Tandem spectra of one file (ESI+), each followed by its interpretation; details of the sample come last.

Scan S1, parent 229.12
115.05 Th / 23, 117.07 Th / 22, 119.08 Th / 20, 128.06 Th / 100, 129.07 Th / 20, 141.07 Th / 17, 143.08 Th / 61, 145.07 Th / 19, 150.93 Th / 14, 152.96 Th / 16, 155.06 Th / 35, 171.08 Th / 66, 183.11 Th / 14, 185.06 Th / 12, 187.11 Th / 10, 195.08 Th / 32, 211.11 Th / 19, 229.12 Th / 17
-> Ion formula probably C15H17O2+. It comes off at 233 s.

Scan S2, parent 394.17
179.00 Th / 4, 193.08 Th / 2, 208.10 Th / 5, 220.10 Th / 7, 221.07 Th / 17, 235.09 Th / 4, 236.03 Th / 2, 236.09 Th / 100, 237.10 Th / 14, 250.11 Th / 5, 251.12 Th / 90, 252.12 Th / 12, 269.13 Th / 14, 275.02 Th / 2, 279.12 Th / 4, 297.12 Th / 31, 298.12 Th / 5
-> Tentatively Fumindoline B, COc1ccc2c(c1)[nH]c1c(C=C(C)C)nc(C(=O)N3CCCC3C(=O)O)cc12 (C22H23N3O4, [M+H]+). It comes off at 161 s.
Ranked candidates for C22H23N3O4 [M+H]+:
  Fumindoline B, COc1ccc2c(c1)[nH]c1c(C=C(C)C)nc(C(=O)N3CCCC3C(=O)O)cc12: 0.62
  something else: 0.38

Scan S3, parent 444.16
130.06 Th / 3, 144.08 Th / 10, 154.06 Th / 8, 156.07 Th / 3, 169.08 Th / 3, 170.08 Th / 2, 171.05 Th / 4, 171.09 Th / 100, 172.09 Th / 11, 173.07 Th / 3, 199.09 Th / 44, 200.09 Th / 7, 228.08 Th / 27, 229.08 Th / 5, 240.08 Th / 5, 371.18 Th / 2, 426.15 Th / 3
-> Tentatively BRD-K35234321-001-01-9, CC1C(=O)N2c3ccccc3C3(O)CC4C(=O)NC(C)(c5nc6ccccc6c(=O)n54)N1C23 (C24H21N5O4, [M+H]+). Likely class: Diazanaphthalenes. It comes off at 167 s.
Ranked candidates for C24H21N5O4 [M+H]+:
  BRD-K35234321-001-01-9, CC1C(=O)N2c3ccccc3C3(O)CC4C(=O)NC(C)(c5nc6ccccc6c(=O)n54)N1C23: 0.54
  CC1NC2N(C1=O)c1ccccc1C21CC2c3nc4ccccc4c(=O)n3C(O1)C(=O)N2C: 0.04
  Fumiquinazoline, CC1NC2N(C1=O)c1ccccc1C21CC2C(=O)NC(C)(O1)c1nc3ccccc3c(=O)n12: 0.03
  something else: 0.39

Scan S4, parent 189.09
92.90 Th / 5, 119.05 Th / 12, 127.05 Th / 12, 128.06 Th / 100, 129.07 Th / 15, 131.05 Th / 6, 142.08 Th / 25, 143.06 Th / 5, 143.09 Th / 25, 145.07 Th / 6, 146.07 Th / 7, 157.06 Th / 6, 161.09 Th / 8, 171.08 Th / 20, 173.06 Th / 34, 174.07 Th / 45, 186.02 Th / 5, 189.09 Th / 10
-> Likely formula C12H12O2 ([M+H]+, ion C12H13O2+). It comes off at 247 s.
Ranked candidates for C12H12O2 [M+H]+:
  2-hydroxy-4,4-dimethylnaphthalen-1-one, CC1(C)C=C(O)C(=O)c2ccccc21: 0.06
  4-hydroxy-3,4-dimethylnaphthalen-1-one, CC1=CC(=O)c2ccccc2C1(C)O: 0.05
  Butylidenephthalide, CCCC=C1OC(=O)c2ccccc21: 0.03
  something else: 0.86

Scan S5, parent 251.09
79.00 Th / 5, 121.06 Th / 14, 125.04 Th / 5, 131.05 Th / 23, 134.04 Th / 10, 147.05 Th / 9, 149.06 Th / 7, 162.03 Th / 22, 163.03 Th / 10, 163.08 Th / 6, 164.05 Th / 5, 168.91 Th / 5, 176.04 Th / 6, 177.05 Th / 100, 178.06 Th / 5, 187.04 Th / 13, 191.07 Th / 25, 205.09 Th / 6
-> Ion formula probably C13H15O5+. It comes off at 153 s.

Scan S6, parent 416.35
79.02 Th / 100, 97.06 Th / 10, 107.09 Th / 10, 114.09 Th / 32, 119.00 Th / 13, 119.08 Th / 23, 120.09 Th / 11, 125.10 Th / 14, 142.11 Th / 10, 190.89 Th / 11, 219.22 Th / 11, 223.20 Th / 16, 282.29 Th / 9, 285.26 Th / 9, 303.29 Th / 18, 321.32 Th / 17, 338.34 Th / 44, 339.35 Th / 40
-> Ion formula probably C27H46NO2+. It comes off at 321 s.

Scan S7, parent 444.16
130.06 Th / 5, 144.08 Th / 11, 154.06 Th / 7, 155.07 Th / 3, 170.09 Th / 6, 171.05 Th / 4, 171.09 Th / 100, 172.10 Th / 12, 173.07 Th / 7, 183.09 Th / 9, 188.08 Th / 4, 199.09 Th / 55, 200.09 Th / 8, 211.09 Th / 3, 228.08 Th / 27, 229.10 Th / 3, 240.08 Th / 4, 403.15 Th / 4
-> Tentatively BRD-K35234321-001-01-9, CC1C(=O)N2c3ccccc3C3(O)CC4C(=O)NC(C)(c5nc6ccccc6c(=O)n54)N1C23 (C24H21N5O4, [M+H]+). It comes off at 189 s.
Ranked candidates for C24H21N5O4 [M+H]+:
  BRD-K35234321-001-01-9, CC1C(=O)N2c3ccccc3C3(O)CC4C(=O)NC(C)(c5nc6ccccc6c(=O)n54)N1C23: 0.53
  CC1NC2N(C1=O)c1ccccc1C21CC2c3nc4ccccc4c(=O)n3C(O1)C(=O)N2C: 0.04
  Fumiquinazoline, CC1NC2N(C1=O)c1ccccc1C21CC2C(=O)NC(C)(O1)c1nc3ccccc3c(=O)n12: 0.03
  something else: 0.40

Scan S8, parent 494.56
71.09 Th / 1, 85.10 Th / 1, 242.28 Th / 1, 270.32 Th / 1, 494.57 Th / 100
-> Ion formula C34H72N+; adduct and structure open. Likely class: Organonitrogen compounds. It comes off at 314 s.

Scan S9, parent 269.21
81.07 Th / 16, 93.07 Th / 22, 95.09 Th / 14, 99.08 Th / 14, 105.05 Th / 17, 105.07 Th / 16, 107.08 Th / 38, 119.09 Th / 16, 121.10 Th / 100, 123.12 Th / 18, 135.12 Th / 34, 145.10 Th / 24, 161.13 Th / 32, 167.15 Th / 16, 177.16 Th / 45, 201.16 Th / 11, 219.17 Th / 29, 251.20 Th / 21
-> Ion formula probably C16H29O3+. It comes off at 223 s.

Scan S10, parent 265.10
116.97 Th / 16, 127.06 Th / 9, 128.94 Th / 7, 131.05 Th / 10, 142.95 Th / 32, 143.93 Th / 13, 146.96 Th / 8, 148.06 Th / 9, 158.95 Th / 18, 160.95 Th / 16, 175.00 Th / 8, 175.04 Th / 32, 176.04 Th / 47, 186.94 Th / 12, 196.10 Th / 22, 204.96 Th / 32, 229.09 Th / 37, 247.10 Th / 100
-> [M+H]+ of C14H16O5, probably Peusedanol, CC(C)(O)C(O)Cc1cc2ccc(=O)oc2cc1O. It comes off at 141 s.

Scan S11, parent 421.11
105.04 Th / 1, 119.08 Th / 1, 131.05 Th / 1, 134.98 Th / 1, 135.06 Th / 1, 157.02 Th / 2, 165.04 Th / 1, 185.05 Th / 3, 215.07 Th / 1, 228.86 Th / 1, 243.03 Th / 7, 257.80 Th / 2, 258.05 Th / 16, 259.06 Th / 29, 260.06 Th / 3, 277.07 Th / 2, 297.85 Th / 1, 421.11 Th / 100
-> Likely formula C18H22O10 ([M+Na]+, ion C18H22NaO10+). It comes off at 140 s.

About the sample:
Acquired on: Maxis II HD Bruker q-TOF
Run type: standard
Title: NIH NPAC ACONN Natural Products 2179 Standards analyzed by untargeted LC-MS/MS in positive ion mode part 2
